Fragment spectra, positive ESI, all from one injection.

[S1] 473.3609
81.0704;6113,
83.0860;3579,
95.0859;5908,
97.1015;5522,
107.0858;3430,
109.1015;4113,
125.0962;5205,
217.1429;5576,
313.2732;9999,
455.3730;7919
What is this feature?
Ion formula C30H49O4+; adduct and structure open. A better scan would help confirm this. Retention 5.9 min.
Fragment ions: m/z 313.2732 C19H37O3+; m/z 217.1429 C11H21O4+; m/z 109.1015 C8H13+; m/z 107.0858 C8H11+; m/z 97.1015 C7H13+; m/z 95.0859 C7H11+; m/z 83.0860 C6H11+; m/z 81.0704 C6H9+

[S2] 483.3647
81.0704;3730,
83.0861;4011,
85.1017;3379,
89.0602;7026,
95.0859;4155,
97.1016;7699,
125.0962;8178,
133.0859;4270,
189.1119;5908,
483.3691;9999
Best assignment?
Fragments with one fitting formula: 97.1016 C7H13+, 95.0859 C7H11+, 89.0602 C4H9O2+, 85.1017 C6H13+, 83.0861 C6H11+, 81.0704 C6H9+. Tentative formulas, best first: C28H51O6+, score 0.34. Retention 5.9 min.

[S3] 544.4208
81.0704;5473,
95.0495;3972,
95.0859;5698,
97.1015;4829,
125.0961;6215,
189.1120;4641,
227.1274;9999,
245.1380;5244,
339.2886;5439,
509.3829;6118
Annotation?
Tentative composition C30H58NO7+. Retention 5.9 min.
Fragment ions: m/z 509.3829 C30H53O6+ (H2O + NH3 lost); m/z 339.2886 C21H39O3+; m/z 245.1380 C12H21O5+; m/z 227.1274 C12H19O4+; m/z 189.1120 C9H17O4+; m/z 97.1015 C7H13+; m/z 95.0859 C7H11+; m/z 95.0495 C6H7O+; m/z 81.0704 C6H9+

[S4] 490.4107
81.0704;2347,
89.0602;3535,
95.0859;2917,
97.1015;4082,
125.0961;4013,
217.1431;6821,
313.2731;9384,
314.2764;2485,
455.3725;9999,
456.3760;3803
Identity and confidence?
Tentative composition C27H56NO6+. Retention 5.9 min.
Fragment ions: m/z 455.3725 C27H51O5+ (H2O + NH3 lost); m/z 313.2731 C19H37O3+; m/z 217.1431 C11H21O4+; m/z 97.1015 C7H13+; m/z 95.0859 C7H11+; m/z 81.0704 C6H9+

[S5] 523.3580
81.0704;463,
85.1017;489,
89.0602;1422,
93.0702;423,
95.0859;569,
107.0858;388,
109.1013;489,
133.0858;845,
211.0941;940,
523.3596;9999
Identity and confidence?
Tentative composition C28H52NaO7+. Retention 5.9 min.
Fragment ions: m/z 523.3596 precursor; m/z 211.0941 C9H16NaO4+; m/z 109.1013 C8H13+; m/z 107.0858 C8H11+; m/z 95.0859 C7H11+; m/z 93.0702 C7H9+; m/z 85.1017 C6H13+; m/z 81.0704 C6H9+

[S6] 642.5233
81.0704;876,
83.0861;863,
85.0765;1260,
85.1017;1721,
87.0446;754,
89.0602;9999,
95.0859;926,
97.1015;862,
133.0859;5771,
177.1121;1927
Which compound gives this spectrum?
Fragments with one fitting formula: 97.1015 C7H13+, 95.0859 C7H11+, 89.0602 C4H9O2+, 87.0446 C4H7O2+, 85.1017 C6H13+, 85.0765 C4H9N2+, 83.0861 C6H11+, 81.0704 C6H9+. Retention 5.9 min.

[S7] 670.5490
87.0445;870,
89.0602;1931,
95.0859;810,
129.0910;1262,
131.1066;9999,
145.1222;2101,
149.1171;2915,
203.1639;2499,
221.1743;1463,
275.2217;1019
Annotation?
Tentative composition C35H76NO10+. A better scan would help confirm this. Retention 5.9 min.
Fragment ions: m/z 275.2217 C15H31O4+; m/z 221.1743 C11H25O4+; m/z 203.1639 C11H23O3+; m/z 149.1171 C7H17O3+; m/z 145.1222 C8H17O2+; m/z 131.1066 C7H15O2+; m/z 129.0910 C7H13O2+; m/z 95.0859 C7H11+; m/z 87.0445 C4H7O2+

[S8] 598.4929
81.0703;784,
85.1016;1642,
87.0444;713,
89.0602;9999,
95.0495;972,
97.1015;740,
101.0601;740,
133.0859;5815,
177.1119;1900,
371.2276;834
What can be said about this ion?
Fragments with one fitting formula: 101.0601 C5H9O2+, 97.1015 C7H13+, 95.0495 C6H7O+, 89.0602 C4H9O2+, 87.0444 C4H7O2+, 85.1016 C6H13+, 81.0703 C6H9+. Retention 5.9 min.

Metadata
Source given for the study: drinking fountain
Mass spectrometer: Q Exactive
Preparation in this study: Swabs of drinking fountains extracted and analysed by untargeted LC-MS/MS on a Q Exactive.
Setting: public drinking fountain
Material: drinking fountain swab
Project: Wide MS Course Human Habitat Group 5
MassIVE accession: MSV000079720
